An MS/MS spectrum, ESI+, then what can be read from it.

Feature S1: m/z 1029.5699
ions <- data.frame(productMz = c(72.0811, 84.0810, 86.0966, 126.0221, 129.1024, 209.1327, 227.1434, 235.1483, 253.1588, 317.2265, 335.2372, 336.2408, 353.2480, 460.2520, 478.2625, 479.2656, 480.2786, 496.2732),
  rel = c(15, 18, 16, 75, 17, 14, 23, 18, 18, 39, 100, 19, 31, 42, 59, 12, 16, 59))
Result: Tentative composition C52H87N2O14S2+. The selected precursor is its M+2 isotope peak. Eluted at 3.8 min.

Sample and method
Species: Mus musculus
Instrument: Q Exactive
Preparation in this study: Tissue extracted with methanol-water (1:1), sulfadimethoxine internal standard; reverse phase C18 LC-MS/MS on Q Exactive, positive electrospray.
Extract: methanol-water (1:1)
Method: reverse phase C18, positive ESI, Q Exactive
Data set: ABX 3D Mouse Plates 1-16
Keywords: 3DMouse
